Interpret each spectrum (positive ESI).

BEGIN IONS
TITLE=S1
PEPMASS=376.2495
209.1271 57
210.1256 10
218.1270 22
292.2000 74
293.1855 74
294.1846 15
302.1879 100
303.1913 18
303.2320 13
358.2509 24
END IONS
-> Best ion formula, uncertain: C22H34NO4+. This scan alone may not settle the call. RT = 12.8 min

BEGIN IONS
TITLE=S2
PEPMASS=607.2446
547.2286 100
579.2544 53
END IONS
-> Best ion formula, uncertain: C32H40NaO10+. This scan alone may not settle the call. (p = 0.75). RT = 19.1 min.
Annotated peaks: 547.2286: C30H36NaO8+ loss of C2H4O2 | 579.2544: C31H40NaO9+ loss of CO

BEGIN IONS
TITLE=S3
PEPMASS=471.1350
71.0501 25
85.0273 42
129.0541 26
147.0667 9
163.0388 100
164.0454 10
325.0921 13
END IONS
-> Reads as metal adduct ion. (p = 0.58). RT = 5.9 min

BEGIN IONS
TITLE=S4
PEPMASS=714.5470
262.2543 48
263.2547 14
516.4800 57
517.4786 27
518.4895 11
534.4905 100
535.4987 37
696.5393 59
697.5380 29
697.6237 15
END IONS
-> Best ion formula, uncertain: C40H76NO9+. This scan alone may not settle the call. (p = 0.51). RT = 24.3 min.
Annotated peaks: 262.2543: C18H32N+ | 516.4800: C34H62NO2+ | 518.4895: C34H64NO2+ | 534.4905: C34H64NO3+ | 696.5393: C40H74NO8+ loss of H2O

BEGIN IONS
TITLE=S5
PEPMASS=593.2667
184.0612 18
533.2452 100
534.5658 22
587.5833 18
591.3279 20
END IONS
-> Best ion formula, uncertain: C32H42NaO9+. This scan alone may not settle the call. (p = 0.78). RT = 21.6 min.
Annotated peaks: 533.2452: C30H38NaO7+ loss of C2H4O2

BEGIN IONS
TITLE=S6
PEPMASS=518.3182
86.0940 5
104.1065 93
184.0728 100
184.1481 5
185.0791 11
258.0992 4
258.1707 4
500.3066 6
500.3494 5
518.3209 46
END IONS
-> Ion C26H49NO7P+, likely [M+H]+ of C26H48NO7P; structure open. Likely class: Glycerophospholipids. (p = 0.88). RT = 14.4 min.
Annotated peaks: 104.1065: C5H14NO+ | 184.0728: C5H15NO4P+ | 258.1707: C13H24NO4+ | 518.3209: C26H49NO7P+ precursor

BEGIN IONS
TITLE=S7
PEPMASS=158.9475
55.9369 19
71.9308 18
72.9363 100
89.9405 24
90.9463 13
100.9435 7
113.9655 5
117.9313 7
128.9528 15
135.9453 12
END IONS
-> Reads as inorganic or metal-containing ion. (p = 0.80). RT = 27.8 min

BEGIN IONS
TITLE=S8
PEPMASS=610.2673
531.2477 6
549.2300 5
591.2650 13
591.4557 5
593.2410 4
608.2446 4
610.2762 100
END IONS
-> Best ion formula, uncertain: C32H42NaO10+. The selected precursor is its M+1 isotope peak. RT = 20.1 min

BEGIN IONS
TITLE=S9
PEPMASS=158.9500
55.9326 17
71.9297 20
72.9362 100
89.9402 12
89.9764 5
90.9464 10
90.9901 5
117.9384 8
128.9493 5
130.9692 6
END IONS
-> Reads as inorganic or metal-containing ion. (p = 0.80). RT = 27.9 min

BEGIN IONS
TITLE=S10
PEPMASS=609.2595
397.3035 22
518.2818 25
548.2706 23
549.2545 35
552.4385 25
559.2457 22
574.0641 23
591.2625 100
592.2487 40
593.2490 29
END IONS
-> Best ion formula, uncertain: C32H42NaO10+. This scan alone may not settle the call. RT = 20.1 min

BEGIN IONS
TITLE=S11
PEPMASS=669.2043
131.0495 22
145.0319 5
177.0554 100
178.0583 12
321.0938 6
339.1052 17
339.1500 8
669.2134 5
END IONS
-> Best ion formula, uncertain: C30H37O17+. (p = 0.53). RT = 9.1 min.
Annotated peaks: 131.0495: C9H7O+ | 177.0554: C10H9O3+

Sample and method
Sample origin: Eremophila oldfieldii
Mass spectrometer: micrOTOF-Q II
Material: leaf extract
Phylogenetic clade: h
Setting: eremean
Data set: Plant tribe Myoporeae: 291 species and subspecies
